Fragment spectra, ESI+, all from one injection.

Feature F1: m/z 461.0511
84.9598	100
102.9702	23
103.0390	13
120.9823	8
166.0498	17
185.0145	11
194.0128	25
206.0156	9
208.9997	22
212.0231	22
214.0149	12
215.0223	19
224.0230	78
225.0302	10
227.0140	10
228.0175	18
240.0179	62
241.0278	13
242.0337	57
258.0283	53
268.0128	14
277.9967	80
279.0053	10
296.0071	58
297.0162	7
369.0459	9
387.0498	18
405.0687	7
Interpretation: Mass differences fit C2H2O3 to 387.0498. Low-mass fragments fit 103.0390 C4H7O3+. RT = 2.1 min

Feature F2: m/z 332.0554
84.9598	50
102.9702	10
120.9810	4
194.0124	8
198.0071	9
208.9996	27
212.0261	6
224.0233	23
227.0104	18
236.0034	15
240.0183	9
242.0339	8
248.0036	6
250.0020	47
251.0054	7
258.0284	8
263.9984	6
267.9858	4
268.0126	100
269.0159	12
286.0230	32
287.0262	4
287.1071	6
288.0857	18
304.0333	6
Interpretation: Likely metal adduct ion. Confidence 0.58. RT = 2.2 min

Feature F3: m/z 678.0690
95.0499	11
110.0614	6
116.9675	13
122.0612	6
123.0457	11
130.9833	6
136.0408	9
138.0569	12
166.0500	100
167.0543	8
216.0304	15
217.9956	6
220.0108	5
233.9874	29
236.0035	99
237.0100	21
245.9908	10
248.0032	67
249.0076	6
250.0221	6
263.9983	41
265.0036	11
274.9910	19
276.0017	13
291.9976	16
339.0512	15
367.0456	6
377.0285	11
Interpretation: Low-mass fragments fit 122.0612 C7H8NO+, 95.0499 C6H7O+. RT = 2.2 min

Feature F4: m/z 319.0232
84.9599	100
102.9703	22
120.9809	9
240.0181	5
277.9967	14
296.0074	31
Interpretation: Reads as calcium adduct ion (CaC12H11N2O6+). Confidence 0.58. RT = 2.2 min

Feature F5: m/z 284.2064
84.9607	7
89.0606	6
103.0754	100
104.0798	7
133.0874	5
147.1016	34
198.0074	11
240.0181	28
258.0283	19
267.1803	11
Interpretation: [M+NH4]+ of C12H26O6; best candidate, uncertain: 2,5,8,11,14,17-Hexaoxaoctadecane, COCCOCCOCCOCCOCCOC. This scan alone may not settle the call. Confidence 0.68. RT = 2.2 min.
Candidates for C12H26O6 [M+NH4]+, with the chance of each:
2,5,8,11,14,17-Hexaoxaoctadecane, COCCOCCOCCOCCOCCOC: 0.68
not listed: 0.32
Fragment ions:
89.0606 C4H9O2+
103.0754 C5H11O2+
147.1016 C7H15O3+
267.1803 C12H27O6+ (NH3 lost)

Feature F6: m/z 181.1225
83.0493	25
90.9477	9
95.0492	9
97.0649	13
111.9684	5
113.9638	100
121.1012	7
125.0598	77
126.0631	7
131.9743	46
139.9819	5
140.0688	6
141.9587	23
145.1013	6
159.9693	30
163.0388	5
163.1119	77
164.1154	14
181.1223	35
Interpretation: Ion C11H17O2+, likely [M+H]+ of C11H16O2; structure open. RT = 2.2 min

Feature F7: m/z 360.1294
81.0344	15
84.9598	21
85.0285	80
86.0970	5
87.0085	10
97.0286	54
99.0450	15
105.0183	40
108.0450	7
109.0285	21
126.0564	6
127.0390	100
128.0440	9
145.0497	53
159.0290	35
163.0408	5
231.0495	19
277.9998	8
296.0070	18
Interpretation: Likely O=C(O)CC(=O)OCC1OC(Oc2ccccc2)C(O)C(O)C1O or a close isomer (C15H18O9, [M+NH4]+). Confidence 0.70. RT = 2.2 min.
Candidates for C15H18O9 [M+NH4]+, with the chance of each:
O=C(O)CC(=O)OCC1OC(Oc2ccccc2)C(O)C(O)C1O: 0.70
not listed: 0.30
Fragment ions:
81.0344 C5H5O+
85.0285 C4H5O2+
87.0085 C3H3O3+
97.0286 C5H5O2+
99.0450 C5H7O2+
105.0183 C3H5O4+
109.0285 C6H5O2+
127.0390 C6H7O3+
145.0497 C6H9O4+
159.0290 C6H7O5+
231.0495 C9H11O7+

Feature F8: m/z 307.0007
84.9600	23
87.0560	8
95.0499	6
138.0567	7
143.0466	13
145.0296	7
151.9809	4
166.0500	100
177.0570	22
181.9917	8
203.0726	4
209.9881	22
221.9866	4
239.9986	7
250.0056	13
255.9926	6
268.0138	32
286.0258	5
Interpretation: Reads as iron adduct ion (FeC11H11N2O5+). This scan alone may not settle the call. Confidence 0.82. RT = 2.2 min

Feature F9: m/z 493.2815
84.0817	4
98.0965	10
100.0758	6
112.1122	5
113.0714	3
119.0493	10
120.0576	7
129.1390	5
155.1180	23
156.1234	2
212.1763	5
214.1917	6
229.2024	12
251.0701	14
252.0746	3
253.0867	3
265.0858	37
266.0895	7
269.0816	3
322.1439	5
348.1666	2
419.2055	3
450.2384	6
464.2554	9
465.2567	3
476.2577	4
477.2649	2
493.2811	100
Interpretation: [M+H]+ of C28H36N4O4; a weak lead is O=C1C2c3cc(ccc3OC2c2ccc(O)cc2)C2CC(O)=NCCCN1CCCCNCCCN2 or something close to it. Confidence 0.51. RT = 2.2 min.
Candidates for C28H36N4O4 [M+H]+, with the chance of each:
O=C1C2c3cc(ccc3OC2c2ccc(O)cc2)C2CC(O)=NCCCN1CCCCNCCCN2: 0.35
O=C1CC2NCCCNCCCCN(CCCN1)C(=O)C=Cc1ccc(O)c(c1)Oc1ccc2cc1: 0.12
O=C1CC2NCCCNCCCCN(CCCN1)C(=O)C1c3c(cccc32)OC1c1ccc(O)cc1: 0.11
O=C1CC2NCCCCNCCCN(CCCN1)C(=O)C1c3cc2ccc3OC1c1ccc(O)cc1: 0.06
not listed: 0.36
Fragment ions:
84.0817 C5H10N+
98.0965 C6H12N+
100.0758 C5H10NO+
112.1122 C7H14N+
113.0714 C5H9N2O+
119.0493 C8H7O+
120.0576 C8H8O+•
129.1390 C7H17N2+
155.1180 C8H15N2O+
212.1763 C11H22N3O+
214.1917 C11H24N3O+
229.2024 C11H25N4O+
251.0701 C16H11O3+
253.0867 C16H13O3+
265.0858 C17H13O3+
322.1439 C20H20NO3+
419.2055 C24H27N4O3+ (C4H10O lost)
450.2384 C26H32N3O4+ (C2H5N lost)
464.2554 C27H34N3O4+ (CH3N lost)
476.2577 C28H34N3O4+ (NH3 lost)
493.2811 C28H37N4O4+ (precursor)

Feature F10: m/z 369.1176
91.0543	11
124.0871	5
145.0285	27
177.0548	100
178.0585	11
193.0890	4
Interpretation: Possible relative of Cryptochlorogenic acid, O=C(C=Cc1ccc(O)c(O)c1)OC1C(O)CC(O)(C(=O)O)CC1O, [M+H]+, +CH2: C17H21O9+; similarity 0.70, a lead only. Low-mass fragments fit 91.0543 C7H7+. RT = 2.2 min

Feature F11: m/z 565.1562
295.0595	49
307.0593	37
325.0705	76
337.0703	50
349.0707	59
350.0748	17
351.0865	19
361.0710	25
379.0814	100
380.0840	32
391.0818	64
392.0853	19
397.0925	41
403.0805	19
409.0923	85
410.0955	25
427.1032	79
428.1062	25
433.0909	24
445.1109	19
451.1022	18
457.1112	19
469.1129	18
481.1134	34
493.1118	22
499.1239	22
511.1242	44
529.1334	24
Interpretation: Ion formula C26H29O14+; adduct and structure open. Likely class: Flavonoids. Confidence 1.00. RT = 2.3 min.
Fragment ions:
295.0595 C17H11O5+
307.0593 C18H11O5+
325.0705 C18H13O6+
337.0703 C19H13O6+
351.0865 C20H15O6+
397.0925 C21H17O8+
403.0805 C23H15O7+
427.1032 C22H19O9+
433.0909 C24H17O8+
445.1109 C22H21O10+
451.1022 C24H19O9+
457.1112 C23H21O10+
469.1129 C24H21O10+ (C2H8O4 lost)
481.1134 C25H21O10+ (CH8O4 lost)
493.1118 C26H21O10+ (H8O4 lost)
499.1239 C25H23O11+ (CH6O3 lost)
511.1242 C26H23O11+ (3 H2O lost)
529.1334 C26H25O12+ (2 H2O lost)

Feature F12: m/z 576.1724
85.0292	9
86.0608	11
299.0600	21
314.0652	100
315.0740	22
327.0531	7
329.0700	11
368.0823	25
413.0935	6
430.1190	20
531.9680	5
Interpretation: Tentative composition C27H30NO13+. This scan alone may not settle the call. Confidence 0.60. RT = 2.3 min.
Fragment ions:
85.0292 C4H5O2+
86.0608 C4H8NO+
299.0600 C9H15O11+
314.0652 C16H12NO6+
315.0740 C16H13NO6+•
329.0700 C10H17O12+
368.0823 C12H18NO12+

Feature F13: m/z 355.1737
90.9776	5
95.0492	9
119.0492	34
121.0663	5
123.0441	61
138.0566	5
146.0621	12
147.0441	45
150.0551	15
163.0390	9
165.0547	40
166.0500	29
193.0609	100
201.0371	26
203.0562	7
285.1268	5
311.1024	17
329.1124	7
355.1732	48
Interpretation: Reads as calcium adduct ion (CaC16H31N2O2S+). Confidence 0.50. RT = 2.3 min

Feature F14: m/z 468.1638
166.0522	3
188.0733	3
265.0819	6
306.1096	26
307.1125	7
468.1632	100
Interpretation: Tentative composition C23H27NNaO8+. This scan alone may not settle the call. Confidence 0.86. RT = 2.3 min.
Fragment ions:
265.0819 C15H14NaO3+
306.1096 C17H17NNaO3+
468.1632 C23H27NNaO8+ (precursor)

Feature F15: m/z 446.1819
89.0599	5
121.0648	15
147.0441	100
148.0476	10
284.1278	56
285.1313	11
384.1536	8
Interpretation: [M+H]+ of C23H27NO8; a weak lead is O=C(C=Cc1ccc(OC2OC(CO)C(O)C(O)C2O)cc1)NCCc1ccc(O)cc1 or something close to it. Confidence 0.52. RT = 2.3 min.
Candidates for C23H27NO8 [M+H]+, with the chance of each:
O=C(C=Cc1ccc(O)cc1)NCCc1ccc(OC2OC(CO)C(O)C(O)C2O)cc1: 0.30
O=C(C=Cc1ccc(OC2OC(CO)C(O)C(O)C2O)cc1)NCCc1ccc(O)cc1: 0.30
not listed: 0.40
Fragment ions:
89.0599 C4H9O2+
121.0648 C8H9O+
147.0441 C9H7O2+
284.1278 C17H18NO3+

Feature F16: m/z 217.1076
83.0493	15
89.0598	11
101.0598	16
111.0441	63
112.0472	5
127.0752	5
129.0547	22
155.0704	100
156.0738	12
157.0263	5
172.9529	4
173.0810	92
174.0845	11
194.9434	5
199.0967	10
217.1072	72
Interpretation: [M+H]+ of C10H16O5; best candidate, uncertain: Lactone G (AA-DEG), O=C1CCCCC(=O)OCCOCCO1. Confidence 0.63. RT = 2.3 min.
Candidates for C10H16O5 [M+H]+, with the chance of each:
Lactone G (AA-DEG), O=C1CCCCC(=O)OCCOCCO1: 0.63
not listed: 0.37
Fragment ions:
83.0493 C5H7O+
89.0598 C4H9O2+
101.0598 C5H9O2+
111.0441 C6H7O2+
127.0752 C7H11O2+ (C3H6O3 lost)
129.0547 C6H9O3+ (C4H8O2 lost)
155.0704 C8H11O3+ (C2H6O2 lost)
173.0810 C8H13O4+ (C2H4O lost)
199.0967 C10H15O4+ (H2O lost)
217.1072 C10H17O5+ (precursor)

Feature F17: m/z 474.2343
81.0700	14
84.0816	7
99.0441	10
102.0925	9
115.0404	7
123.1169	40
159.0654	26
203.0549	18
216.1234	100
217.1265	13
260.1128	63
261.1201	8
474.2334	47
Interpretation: Tentative composition C22H36NO10+. Confidence 0.70. RT = 2.3 min.
Fragment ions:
81.0700 C6H9+
84.0816 C5H10N+
99.0441 C5H7O2+
102.0925 C5H12NO+
123.1169 C9H15+
159.0654 C7H11O4+
203.0549 C8H11O6+
216.1234 C10H18NO4+
260.1128 C11H18NO6+
474.2334 C22H36NO10+ (precursor)

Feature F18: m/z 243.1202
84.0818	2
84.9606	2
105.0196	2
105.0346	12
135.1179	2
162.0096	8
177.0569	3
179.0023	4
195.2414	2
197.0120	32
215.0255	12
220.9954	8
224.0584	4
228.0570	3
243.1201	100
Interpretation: No annotation. RT = 2.3 min

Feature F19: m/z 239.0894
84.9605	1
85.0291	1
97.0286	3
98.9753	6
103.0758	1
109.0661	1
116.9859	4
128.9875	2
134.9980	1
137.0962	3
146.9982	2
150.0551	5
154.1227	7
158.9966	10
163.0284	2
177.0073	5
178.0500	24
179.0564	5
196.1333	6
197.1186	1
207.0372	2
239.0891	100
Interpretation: Ion formula C10H16NaO5+; adduct and structure open. This ion alone may not settle the call. RT = 2.3 min

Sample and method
Organism: Zea mays
Acquired on: Q-Exactive
Preparation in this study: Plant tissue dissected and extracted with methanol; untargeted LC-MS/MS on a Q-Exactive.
Treatment: untreated control
Material: corn plant tissue
Extract: methanol
Data set: Corn-Bacillus Interaction V
Accession: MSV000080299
